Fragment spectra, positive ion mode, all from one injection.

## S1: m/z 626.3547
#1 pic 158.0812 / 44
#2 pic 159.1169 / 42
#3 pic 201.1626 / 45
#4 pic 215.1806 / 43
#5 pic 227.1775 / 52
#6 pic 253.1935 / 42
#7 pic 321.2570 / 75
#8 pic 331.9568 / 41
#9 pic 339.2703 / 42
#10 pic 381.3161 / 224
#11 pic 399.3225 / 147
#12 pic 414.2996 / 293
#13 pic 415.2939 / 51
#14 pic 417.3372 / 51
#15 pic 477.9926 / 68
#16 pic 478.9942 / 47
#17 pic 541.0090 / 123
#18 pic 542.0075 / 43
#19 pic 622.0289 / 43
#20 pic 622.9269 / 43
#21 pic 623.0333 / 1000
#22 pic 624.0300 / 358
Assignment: Tentative composition C32H52NO11+. Some main peaks are unassigned, so the spectrum may be mixed. Retention 289 s.

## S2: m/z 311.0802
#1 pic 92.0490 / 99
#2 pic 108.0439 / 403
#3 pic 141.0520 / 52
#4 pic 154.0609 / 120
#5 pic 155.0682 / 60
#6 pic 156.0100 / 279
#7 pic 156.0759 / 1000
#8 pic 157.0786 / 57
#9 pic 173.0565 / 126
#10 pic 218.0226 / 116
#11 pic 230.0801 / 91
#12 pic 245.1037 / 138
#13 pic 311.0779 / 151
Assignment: [M+H]+ of C12H14N4O4S, probably Sulfadimethoxine, COc1cc(NS(=O)(=O)c2ccc(N)cc2)nc(OC)n1. Likely class: Benzene and substituted derivatives. (p = 0.79). Retention 227 s.
Chance of each structure for C12H14N4O4S [M+H]+: Sulfadimethoxine, COc1cc(NS(=O)(=O)c2ccc(N)cc2)nc(OC)n1 0.79; sulphamoprine, COc1cc(OC)nc(NS(=O)(=O)c2ccc(N)cc2)n1 0.09; Sulfadoxine, COc1ncnc(NS(=O)(=O)c2ccc(N)cc2)c1OC 0.05; something else 0.07
Assigned peaks: m/z 92.0490 C6H6N+; m/z 108.0439 C6H6NO+; m/z 154.0609 C6H8N3O2+; m/z 156.0100 C6H6NO2S+; m/z 156.0759 C6H10N3O2+; m/z 218.0226 C6H8N3O4S+ loss of C6H7N; m/z 245.1037 C12H13N4O2+ loss of H2O2S; m/z 311.0779 C12H15N4O4S+ precursor

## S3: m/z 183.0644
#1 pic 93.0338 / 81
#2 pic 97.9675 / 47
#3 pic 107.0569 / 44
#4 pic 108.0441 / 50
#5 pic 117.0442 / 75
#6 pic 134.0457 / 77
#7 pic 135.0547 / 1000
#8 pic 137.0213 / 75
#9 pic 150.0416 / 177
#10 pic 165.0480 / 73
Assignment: Small ions: 117.0442 C7H5N2+, 93.0338 C6H5O+. Retention 67 s.

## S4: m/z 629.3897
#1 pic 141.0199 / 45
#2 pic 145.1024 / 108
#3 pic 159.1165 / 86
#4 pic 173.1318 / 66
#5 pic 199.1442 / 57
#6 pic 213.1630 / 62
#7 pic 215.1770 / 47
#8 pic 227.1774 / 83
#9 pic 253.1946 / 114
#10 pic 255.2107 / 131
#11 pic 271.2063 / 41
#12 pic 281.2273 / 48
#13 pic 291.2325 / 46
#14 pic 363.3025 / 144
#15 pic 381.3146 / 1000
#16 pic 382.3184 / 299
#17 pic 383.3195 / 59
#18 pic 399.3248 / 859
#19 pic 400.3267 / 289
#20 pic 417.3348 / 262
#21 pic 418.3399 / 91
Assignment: Ion C33H57O11+, likely [M+H]+ of C33H56O11; structure open. Retention 294 s.

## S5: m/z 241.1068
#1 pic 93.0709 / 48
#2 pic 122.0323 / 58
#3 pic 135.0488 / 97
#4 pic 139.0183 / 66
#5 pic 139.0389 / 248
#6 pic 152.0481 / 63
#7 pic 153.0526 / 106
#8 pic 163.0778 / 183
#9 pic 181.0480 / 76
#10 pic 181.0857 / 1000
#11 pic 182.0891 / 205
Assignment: Tentative composition C12H17O5+. This ion alone may not settle the call. (p = 0.87). Retention 279 s.
Assigned peaks: m/z 139.0389 C7H7O3+; m/z 181.0480 C9H9O4+ loss of C3H8O; m/z 181.0857 C10H13O3+ loss of C2H4O2

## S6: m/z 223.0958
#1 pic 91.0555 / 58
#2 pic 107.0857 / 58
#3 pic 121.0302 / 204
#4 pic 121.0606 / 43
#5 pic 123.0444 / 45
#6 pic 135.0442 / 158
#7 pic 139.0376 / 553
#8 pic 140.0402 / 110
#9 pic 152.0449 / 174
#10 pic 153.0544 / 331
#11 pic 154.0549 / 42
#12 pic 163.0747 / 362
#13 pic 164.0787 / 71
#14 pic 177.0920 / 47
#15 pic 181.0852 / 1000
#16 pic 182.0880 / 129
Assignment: The ion is C12H15O4+. (p = 1.00). Retention 278 s.
Chance of each structure for C12H16O5 [M+H-H2O]+: CMPF, CCCc1oc(CCC(=O)O)c(C(=O)O)c1C 0.30; something else 0.70
Assigned peaks: m/z 107.0857 C8H11+; m/z 123.0444 C7H7O2+; m/z 135.0442 C8H7O2+ loss of C4H8O2; m/z 139.0376 C7H7O3+ loss of C5H8O; m/z 153.0544 C8H9O3+ loss of C4H6O; m/z 163.0747 C10H11O2+ loss of C2H4O2; m/z 181.0852 C10H13O3+ loss of C2H2O

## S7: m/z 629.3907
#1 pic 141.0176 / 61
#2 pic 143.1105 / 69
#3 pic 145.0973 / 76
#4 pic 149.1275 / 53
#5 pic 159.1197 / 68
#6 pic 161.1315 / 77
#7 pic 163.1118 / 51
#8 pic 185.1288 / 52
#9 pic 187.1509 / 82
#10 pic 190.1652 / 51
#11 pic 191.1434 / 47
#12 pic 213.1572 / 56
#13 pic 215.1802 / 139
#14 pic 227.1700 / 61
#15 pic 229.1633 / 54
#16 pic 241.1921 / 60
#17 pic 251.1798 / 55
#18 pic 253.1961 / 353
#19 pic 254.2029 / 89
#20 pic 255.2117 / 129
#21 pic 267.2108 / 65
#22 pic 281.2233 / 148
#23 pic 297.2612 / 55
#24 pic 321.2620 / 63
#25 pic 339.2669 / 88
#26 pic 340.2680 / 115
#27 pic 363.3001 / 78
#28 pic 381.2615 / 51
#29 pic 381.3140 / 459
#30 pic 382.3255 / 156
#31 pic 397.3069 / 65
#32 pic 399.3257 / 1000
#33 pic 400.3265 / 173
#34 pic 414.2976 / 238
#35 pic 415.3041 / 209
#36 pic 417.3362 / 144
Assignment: Tentative composition C33H57O11+. This scan alone may not settle the call. Retention 289 s.

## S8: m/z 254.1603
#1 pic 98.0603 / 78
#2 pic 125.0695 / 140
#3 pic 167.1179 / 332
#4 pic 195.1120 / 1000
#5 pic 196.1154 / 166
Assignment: [M+H]+ of C11H19N5O2; a weak lead is Verpacamide A, NC(N)=NCCCC1NC(=O)C2CCCN2C1=O or something close to it. (p = 0.68). Retention 26 s.
Chance of each structure for C11H19N5O2 [M+H]+: Verpacamide A, NC(N)=NCCCC1NC(=O)C2CCCN2C1=O 0.68; something else 0.32
Assigned peaks: m/z 98.0603 C5H8NO+; m/z 167.1179 C9H15N2O+ loss of C2H5N3O; m/z 195.1120 C10H15N2O2+ loss of CH5N3

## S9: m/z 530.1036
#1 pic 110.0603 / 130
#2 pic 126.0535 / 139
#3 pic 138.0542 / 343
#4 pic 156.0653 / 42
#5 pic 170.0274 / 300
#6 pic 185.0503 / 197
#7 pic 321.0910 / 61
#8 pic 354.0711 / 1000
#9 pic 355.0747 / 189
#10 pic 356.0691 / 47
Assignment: Neutral losses: C6H8O6 to 354.0711. Small ions: 110.0603 C6H8NO+. Retention 196 s.

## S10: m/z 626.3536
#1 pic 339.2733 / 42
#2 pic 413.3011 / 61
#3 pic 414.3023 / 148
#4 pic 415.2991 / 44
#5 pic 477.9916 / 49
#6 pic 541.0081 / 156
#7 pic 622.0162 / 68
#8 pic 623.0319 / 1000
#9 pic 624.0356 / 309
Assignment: The ion is C32H52NO11+. Some main peaks are unassigned, so the spectrum may be mixed. Retention 292 s.

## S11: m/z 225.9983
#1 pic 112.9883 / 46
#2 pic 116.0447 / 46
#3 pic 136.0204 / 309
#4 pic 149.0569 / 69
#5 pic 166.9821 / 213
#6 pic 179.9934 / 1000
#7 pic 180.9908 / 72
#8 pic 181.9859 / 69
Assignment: Tentative composition C9H8NO2S2+. The call may need more than this one scan. (p = 0.83). Retention 252 s.
Chance of each structure for C9H7NO2S2 [M+H]+: 2-(1,3-benzothiazol-2-ylsulfanyl)acetic acid, O=C(O)CSc1nc2ccccc2s1 0.52; something else 0.48
Assigned peaks: m/z 136.0204 C7H6NS+ loss of C2H2O2S; m/z 179.9934 C8H6NS2+ loss of CH2O2

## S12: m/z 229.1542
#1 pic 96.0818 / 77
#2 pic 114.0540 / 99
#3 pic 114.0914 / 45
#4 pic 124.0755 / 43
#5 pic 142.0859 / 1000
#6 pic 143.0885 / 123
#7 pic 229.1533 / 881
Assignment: [M]+ of C11H21N2O3; best candidate, uncertain: Tmap, CC(C(=O)N1CCCC1C(=O)[O-])[N+](C)(C)C. (p = 0.69). Retention 22 s.
Chance of each structure: Tmap, CC(C(=O)N1CCCC1C(=O)[O-])[N+](C)(C)C as [M]+ 0.69; C[N+](C)(C)CCC(=O)N1CCCC1C(=O)O as [M]+ (in silico) 0.03; something else 0.28
Assigned peaks: m/z 114.0540 C5H8NO2+; m/z 114.0914 C6H12NO+; m/z 124.0755 C7H10NO+; m/z 142.0859 C7H12NO2+ loss of C4H9NO; m/z 229.1533 C11H21N2O3+ precursor

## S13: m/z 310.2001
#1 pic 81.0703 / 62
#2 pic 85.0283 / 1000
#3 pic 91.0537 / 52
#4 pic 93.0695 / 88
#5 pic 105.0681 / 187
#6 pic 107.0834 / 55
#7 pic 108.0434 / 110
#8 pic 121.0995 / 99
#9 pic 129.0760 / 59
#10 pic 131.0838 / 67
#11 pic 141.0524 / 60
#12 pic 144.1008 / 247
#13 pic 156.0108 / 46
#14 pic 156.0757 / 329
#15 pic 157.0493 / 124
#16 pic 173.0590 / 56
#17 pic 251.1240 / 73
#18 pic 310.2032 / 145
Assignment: The ion is C17H28NO4+. This scan alone may not settle the call. (p = 0.96). Retention 234 s.
Assigned peaks: m/z 81.0703 C6H9+; m/z 85.0283 C4H5O2+; m/z 91.0537 C7H7+; m/z 93.0695 C7H9+; m/z 108.0434 C6H6NO+; m/z 144.1008 C7H14NO2+; m/z 157.0493 C7H9O4+; m/z 310.2032 C17H28NO4+ precursor

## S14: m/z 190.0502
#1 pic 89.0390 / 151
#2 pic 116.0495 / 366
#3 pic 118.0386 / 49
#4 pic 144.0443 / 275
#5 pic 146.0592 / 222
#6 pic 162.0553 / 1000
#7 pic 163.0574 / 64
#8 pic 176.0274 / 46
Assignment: [M+H]+ of C10H7NO3, probably Kynurenic acid, O=C(O)c1cc(=O)c2ccccc2[nH]1. (p = 0.77). Retention 81 s.
Chance of each structure for C10H7NO3 [M+H]+: Kynurenic acid, O=C(O)c1cc(=O)c2ccccc2[nH]1 0.77; 8-hydroxy-2-quinolinecarboxylic acid, O=C(O)c1ccc2cccc(O)c2n1 0.05; something else 0.18
Assigned peaks: m/z 89.0390 C7H5+; m/z 116.0495 C8H6N+ loss of C2H2O3; m/z 144.0443 C9H6NO+ loss of CH2O2; m/z 146.0592 C9H8NO+ loss of CO2; m/z 162.0553 C9H8NO2+ loss of CO

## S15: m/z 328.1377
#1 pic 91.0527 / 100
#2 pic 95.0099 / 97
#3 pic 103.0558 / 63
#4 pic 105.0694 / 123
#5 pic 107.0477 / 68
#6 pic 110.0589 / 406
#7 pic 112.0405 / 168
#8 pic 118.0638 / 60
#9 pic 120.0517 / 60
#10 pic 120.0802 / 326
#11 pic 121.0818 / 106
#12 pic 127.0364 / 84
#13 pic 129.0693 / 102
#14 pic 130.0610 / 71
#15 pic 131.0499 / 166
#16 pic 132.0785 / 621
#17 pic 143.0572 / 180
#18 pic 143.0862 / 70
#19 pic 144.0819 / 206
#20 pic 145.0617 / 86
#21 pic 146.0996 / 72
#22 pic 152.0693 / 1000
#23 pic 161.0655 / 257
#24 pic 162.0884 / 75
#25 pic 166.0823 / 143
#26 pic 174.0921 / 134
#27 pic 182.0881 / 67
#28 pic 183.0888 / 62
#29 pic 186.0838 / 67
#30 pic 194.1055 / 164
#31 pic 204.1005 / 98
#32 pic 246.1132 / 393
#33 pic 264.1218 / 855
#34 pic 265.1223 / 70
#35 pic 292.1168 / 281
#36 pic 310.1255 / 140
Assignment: Ion C15H22NO7+, likely [M+H]+ of C15H21NO7; structure open. (p = 0.79). Retention 31 s.
Chance of each structure for C15H21NO7 [M+H]+: O=CC(NC(Cc1ccccc1)C(=O)O)C(O)C(O)C(O)CO 0.10; something else 0.90
Assigned peaks: m/z 105.0694 C8H9+; m/z 110.0589 C6H8NO+; m/z 118.0638 C8H8N+; m/z 120.0802 C8H10N+; m/z 129.0693 C10H9+; m/z 152.0693 C8H10NO2+; m/z 204.1005 C12H14NO2+; m/z 264.1218 C14H18NO4+ loss of CH2O2 + H2O; m/z 292.1168 C15H18NO5+ loss of 2 H2O

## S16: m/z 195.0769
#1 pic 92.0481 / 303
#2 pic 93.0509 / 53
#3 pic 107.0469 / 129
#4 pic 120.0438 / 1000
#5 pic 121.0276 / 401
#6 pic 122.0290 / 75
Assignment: [M+H]+ of C9H10N2O3, probably 4-Aminohippuric acid, Nc1ccc(C(=O)NCC(=O)O)cc1. (p = 0.81). Retention 42 s.
Chance of each structure for C9H10N2O3 [M+H]+: 4-Aminohippuric acid, Nc1ccc(C(=O)NCC(=O)O)cc1 0.81; something else 0.19
Assigned peaks: m/z 120.0438 C7H6NO+ loss of C2H5NO2; m/z 121.0276 C7H5O2+ loss of C2H6N2O

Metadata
Species: Homo sapiens
Acquired on: maXis
Material: plasma
Dataset: S aureus infection biomarkers
Repository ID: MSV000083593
